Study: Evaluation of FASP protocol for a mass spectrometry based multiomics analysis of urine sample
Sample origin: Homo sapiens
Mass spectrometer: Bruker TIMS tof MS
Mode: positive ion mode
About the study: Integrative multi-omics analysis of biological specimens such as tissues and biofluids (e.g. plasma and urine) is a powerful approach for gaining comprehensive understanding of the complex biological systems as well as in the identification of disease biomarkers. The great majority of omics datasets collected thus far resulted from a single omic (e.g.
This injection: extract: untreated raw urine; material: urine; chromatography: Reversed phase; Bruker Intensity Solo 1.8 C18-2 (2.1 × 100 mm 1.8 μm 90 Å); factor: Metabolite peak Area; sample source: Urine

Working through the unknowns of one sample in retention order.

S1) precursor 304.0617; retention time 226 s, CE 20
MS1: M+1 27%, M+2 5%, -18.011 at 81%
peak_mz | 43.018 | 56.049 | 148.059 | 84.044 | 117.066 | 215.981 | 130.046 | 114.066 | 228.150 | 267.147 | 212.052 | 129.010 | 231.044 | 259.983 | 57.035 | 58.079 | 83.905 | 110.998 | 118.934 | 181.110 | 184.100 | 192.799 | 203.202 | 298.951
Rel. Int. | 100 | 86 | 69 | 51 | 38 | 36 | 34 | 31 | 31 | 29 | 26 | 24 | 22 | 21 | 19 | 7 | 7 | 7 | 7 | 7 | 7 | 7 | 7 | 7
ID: Low-mass fragments fit 56.049 C3H6N+, 43.018 C2H3O+. No confident formula. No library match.

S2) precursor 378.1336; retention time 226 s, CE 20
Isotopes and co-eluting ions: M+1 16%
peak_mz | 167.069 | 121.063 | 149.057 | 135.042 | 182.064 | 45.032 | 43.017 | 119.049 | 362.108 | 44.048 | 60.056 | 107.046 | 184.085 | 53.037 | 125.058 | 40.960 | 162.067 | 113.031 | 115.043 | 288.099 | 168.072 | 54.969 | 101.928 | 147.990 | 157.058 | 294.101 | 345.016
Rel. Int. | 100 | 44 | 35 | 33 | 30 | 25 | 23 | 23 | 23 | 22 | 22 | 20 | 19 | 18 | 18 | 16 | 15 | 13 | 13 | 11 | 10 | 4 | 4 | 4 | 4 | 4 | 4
annotation | C9H11O3+ | C8H9O+ | C9H9O2+ | C8H7O2+ | C5H12NO6+ loss of C10H12O4 | C2H5O+ | C2H3O+ | C8H7O+ | C14H20NO10+ loss of CH4 | - | - | - | - | C4H5+ | C7H9O2+ | - | - | - | - | - | - | - | - | - | - | - | -
ID: Ion formula probably C15H24NO10+. This scan alone may not settle the call.

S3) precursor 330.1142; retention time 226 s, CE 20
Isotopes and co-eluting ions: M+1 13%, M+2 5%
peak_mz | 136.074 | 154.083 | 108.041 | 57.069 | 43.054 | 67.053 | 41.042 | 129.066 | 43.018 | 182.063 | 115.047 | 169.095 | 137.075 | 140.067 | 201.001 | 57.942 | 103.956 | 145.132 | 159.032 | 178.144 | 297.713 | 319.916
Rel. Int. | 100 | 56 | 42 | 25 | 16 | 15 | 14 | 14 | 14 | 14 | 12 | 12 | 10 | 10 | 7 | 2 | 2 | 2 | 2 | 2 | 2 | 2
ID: Precursor loses C6H8O6 to 154.083. Low-mass fragments fit 57.069 C4H9+, 43.054 C3H7+, 43.018 C2H3O+. No confident formula. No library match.

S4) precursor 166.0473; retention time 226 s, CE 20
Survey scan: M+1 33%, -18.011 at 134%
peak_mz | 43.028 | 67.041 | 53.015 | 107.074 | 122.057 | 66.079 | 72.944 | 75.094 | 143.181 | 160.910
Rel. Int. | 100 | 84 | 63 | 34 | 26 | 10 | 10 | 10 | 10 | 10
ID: Precursor loses CO2 to 122.057. No confident formula. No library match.

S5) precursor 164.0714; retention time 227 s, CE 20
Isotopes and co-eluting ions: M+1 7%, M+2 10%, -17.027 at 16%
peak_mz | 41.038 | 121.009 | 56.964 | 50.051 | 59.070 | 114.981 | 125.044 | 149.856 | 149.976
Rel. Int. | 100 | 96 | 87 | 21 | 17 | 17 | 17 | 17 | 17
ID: Ion formula probably C6H14NO2S+. This scan alone may not settle the call. Much of the strong signal is not assigned to this ion.

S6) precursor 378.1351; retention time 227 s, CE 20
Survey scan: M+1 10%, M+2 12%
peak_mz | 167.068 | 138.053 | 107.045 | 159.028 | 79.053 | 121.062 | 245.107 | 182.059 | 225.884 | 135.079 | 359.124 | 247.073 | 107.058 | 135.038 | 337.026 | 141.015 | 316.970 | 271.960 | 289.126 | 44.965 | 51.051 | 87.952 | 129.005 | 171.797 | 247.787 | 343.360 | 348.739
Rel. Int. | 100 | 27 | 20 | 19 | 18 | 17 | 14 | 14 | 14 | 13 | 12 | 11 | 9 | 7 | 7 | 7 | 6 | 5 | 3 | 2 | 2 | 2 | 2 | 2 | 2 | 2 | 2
annotation | C9H11O3+ | - | - | C6H7O5+ | C6H7+ | C8H9O+ | - | C12H8NO+ loss of C3H16O9 | - | C9H11O+ | - | - | - | - | - | - | - | - | - | - | - | - | - | - | - | - | -
ID: Ion formula probably C15H24NO10+. This scan alone may not settle the call.

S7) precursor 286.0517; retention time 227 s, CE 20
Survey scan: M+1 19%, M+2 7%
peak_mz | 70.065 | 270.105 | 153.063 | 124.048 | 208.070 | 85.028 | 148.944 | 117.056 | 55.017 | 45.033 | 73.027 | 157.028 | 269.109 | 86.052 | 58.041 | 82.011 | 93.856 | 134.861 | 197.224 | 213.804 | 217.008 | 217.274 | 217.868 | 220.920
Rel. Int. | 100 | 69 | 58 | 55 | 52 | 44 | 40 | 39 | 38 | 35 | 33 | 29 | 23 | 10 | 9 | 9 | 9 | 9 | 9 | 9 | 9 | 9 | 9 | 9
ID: Low-mass fragments fit 73.027 C3H5O2+, 70.065 C4H8N+, 55.017 C3H3O+, 45.033 C2H5O+. Possible markers: 70.065 (proline immonium). No confident formula. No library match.

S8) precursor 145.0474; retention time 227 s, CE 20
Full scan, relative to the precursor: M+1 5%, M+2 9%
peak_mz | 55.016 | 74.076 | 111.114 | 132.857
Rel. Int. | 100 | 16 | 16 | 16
annotation | C3H3O+ loss of C3H6O3 | - | - | -
ID: Ion formula probably C6H9O4+. This scan alone may not settle the call.

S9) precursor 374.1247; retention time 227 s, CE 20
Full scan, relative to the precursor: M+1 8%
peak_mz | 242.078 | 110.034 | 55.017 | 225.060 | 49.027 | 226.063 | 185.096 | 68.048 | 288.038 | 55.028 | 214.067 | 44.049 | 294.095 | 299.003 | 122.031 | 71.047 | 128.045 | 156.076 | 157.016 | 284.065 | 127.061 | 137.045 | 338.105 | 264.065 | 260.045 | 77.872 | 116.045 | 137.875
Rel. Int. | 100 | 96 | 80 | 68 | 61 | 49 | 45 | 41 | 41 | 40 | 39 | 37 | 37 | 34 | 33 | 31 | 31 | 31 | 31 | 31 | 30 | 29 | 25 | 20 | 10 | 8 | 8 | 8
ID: Precursor loses 2 H2O to 338.105. Low-mass fragments fit 55.028 C2H3N2+, 55.017 C3H3O+, 44.049 C2H6N+. No confident formula. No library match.

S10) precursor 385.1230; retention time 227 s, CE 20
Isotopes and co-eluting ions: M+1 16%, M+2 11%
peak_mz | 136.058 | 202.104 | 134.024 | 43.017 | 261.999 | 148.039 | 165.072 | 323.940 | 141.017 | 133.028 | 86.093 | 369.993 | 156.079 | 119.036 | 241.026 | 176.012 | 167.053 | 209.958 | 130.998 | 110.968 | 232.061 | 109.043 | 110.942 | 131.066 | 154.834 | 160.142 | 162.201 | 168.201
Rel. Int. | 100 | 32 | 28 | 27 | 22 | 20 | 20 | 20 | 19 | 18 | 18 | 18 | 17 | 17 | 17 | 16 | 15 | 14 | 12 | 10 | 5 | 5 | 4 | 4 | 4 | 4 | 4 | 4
annotation | - | - | C7H4NO2+ | C2H3O+ | - | C8H6NO2+ | - | - | C6H5O4+ | - | - | - | C11H10N+ | C5H3N4+ | C9H9N2O4S+ loss of C5H12N4O | - | - | - | C4H3O5+ | - | - | C2H9N2OS+ | - | - | - | - | - | -
ID: Likely S-adenosylhomocysteine, Nc1ncnc2c1ncn2C1OC(CSCCC(N)C(=O)O)C(O)C1O (C14H20N6O5S, [M+H]+). This scan alone may not settle the call.
Candidates for C14H20N6O5S [M+H]+, with the chance of each: S-adenosylhomocysteine, Nc1ncnc2c1ncn2C1OC(CSCCC(N)C(=O)O)C(O)C1O, p=0.70; Nc1ccnc2c1nnn2C1OC(CSCCC(N)C(=O)O)C(O)C1O, p=0.10; Nc1ncnc2c1N=NC2C1OC(CSCCC(N)C(=O)O)C(O)C1O, p=0.04; other, p=0.16

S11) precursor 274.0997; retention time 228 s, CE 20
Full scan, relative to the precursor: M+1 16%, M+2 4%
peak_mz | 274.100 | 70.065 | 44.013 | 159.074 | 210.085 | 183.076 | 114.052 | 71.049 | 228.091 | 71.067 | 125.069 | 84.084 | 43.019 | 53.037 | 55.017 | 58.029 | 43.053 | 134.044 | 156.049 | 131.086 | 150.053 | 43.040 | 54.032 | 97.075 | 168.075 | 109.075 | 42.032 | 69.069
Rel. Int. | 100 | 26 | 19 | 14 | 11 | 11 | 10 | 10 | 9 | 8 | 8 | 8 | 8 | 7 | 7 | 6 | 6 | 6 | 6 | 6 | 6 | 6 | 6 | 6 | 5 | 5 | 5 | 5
annotation | C10H16N3O6+ (precursor) | C4H8N+ | CH2NO+ | C6H11N2O3+ loss of C4H5NO3 | C9H12N3O3+ loss of CH2O2 + H2O | C8H11N2O3+ loss of C2H5NO3 | - | C4H7O+ | - | - | C6H9N2O+ loss of C4H7NO5 | - | C2H3O+ | C4H5+ | C3H3O+ | C2H4NO+ | C3H7+ | C4H8NO4+ loss of C6H8N2O2 | C3H10NO6+ loss of C7H6N2 | - | C8H8NO2+ loss of C2H8N2O4 | - | - | C5H9N2+ loss of C5H7NO6 | C7H10N3O2+ loss of C3H6O4 | C6H9N2+ loss of C4H7NO6 | C2H4N+ | C5H9+
ID: Ion formula probably C10H16N3O6+. This scan alone may not settle the call.

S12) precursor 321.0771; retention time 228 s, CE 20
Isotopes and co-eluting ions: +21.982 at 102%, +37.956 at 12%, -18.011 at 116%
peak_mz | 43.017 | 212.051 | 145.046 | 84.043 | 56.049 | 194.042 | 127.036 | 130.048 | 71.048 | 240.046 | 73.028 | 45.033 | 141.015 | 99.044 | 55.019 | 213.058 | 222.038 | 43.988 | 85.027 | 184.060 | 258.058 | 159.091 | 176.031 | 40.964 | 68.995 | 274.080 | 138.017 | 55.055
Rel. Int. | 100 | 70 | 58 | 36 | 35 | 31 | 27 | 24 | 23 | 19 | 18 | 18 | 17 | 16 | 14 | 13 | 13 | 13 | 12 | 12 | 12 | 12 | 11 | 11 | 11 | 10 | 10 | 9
annotation | C2H3O+ | - | - | - | - | - | - | - | C4H7O+ | - | C3H5O2+ | C2H5O+ | - | C5H7O2+ | C3H3O+ | C6H13O8+ loss of C6H4O2 | - | - | C4H5O2+ | - | - | - | - | - | - | - | - | C4H7+
ID: Ion formula C12H17O10+; adduct and structure open. This scan alone may not settle the call.

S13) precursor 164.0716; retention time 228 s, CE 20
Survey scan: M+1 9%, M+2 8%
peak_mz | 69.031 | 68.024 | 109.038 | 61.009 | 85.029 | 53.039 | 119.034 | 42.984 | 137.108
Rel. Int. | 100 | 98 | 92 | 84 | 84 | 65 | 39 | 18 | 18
annotation | C4H5O+ loss of C2H9NOS | - | - | C2H5S+ loss of C4H9NO2 | C4H5O2+ loss of C2H9NS | C4H5+ loss of C2H9NO2S | - | - | -
ID: Ion formula C6H14NO2S+; adduct and structure open. This scan alone may not settle the call.

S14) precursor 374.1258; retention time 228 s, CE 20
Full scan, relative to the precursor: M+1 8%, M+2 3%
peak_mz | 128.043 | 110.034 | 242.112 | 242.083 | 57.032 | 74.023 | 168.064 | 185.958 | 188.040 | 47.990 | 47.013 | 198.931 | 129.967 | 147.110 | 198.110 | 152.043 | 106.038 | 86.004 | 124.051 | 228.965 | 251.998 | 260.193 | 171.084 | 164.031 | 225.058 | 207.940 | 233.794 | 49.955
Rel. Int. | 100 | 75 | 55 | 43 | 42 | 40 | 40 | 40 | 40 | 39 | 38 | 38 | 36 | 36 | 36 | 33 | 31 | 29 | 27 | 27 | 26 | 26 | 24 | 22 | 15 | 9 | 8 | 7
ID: Precursor loses C5H8O4 to 242.083. Low-mass fragments fit 74.023 C2H4NO2+, 57.032 C3H5O+. No confident formula. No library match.

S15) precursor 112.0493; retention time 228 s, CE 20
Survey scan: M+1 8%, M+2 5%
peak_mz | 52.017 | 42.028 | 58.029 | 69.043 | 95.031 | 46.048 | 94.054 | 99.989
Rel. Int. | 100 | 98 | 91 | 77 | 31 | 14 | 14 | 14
annotation | C3H2N+ loss of CH4N2O | - | C2H4NO+ loss of C2H2N2 | C3H5N2+ loss of HNCO | - | - | - | -
ID: [M+H]+ of C4H5N3O; best candidate, uncertain: Cytosine, N=c1ccnc(O)[nH]1.
Candidates for C4H5N3O [M+H]+, with the chance of each: Cytosine, N=c1ccnc(O)[nH]1, p=0.53; other, p=0.47

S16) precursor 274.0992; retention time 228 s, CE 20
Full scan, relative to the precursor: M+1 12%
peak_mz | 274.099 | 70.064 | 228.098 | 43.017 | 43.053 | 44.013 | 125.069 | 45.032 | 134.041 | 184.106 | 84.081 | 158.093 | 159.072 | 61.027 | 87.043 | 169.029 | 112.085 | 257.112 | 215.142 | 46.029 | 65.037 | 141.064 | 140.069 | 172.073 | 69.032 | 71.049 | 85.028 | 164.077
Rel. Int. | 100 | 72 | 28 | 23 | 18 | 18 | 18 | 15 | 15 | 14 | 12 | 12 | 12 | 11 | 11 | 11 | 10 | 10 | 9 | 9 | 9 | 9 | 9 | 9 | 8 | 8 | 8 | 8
annotation | C10H16N3O6+ (precursor) | C4H8N+ | C9H14N3O4+ loss of CH2O2 | C2H3O+ | C3H7+ | CH2NO+ | C6H9N2O+ loss of C4H7NO5 | C2H5O+ | - | C8H14N3O2+ loss of C2H2O4 | C5H10N+ loss of C5H6N2O6 | - | - | C2H5O2+ | C4H7O2+ loss of C6H9N3O4 | - | C5H10N3+ loss of C5H6O6 | - | - | CH4NO+ | C5H5+ | C6H9N2O2+ loss of C4H7NO4 | C7H10NO2+ loss of C3H6N2O4 | - | C4H5O+ | C4H7O+ | C4H5O2+ loss of C6H11N3O4 | -
ID: Ion formula probably C10H16N3O6+. This scan alone may not settle the call.

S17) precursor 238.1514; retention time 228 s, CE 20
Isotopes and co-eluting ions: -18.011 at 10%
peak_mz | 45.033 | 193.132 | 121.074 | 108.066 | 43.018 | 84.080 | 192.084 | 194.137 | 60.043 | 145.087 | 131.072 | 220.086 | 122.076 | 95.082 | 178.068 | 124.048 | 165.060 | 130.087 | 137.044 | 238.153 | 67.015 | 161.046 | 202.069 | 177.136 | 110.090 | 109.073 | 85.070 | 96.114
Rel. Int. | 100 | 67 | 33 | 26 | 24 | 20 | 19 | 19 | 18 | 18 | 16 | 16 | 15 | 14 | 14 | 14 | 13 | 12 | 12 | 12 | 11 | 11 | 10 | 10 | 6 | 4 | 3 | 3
annotation | C2H5O+ loss of C10H15N3O | C11H17N2O+ loss of CH3NO | C7H9N2+ loss of C5H11NO2 | - | C2H3O+ loss of C10H17N3O | C5H10N+ loss of C7H10N2O2 | - | - | C2H6NO+ loss of C10H14N2O | - | - | - | - | - | - | - | - | C6H12NO2+ loss of C6H8N2 | - | C12H20N3O2+ (precursor) | - | - | - | C11H17N2+ loss of CH3NO2 | - | - | - | -
ID: Ion formula probably C12H20N3O2+. This scan alone may not settle the call.

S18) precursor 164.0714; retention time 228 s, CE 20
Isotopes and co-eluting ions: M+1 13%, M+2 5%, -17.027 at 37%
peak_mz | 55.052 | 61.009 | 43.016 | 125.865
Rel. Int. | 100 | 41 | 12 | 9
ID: Ion formula C6H14NO2S+; adduct and structure open. This scan alone may not settle the call. Much of the strong signal is not assigned to this ion.

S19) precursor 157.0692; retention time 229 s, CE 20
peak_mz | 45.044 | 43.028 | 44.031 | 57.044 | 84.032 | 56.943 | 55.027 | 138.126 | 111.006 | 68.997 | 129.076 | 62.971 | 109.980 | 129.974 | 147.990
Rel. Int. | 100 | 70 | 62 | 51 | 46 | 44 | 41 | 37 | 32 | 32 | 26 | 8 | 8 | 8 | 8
annotation | - | - | - | C2H5N2+ loss of C3H4N2O2 | - | - | C2H3N2+ loss of C3H6N2O2 | - | - | C3HO2+ loss of C2H8N4 | C4H9N4O+ loss of CO | - | - | - | -
ID: Ion formula probably C5H9N4O2+. This scan alone may not settle the call.
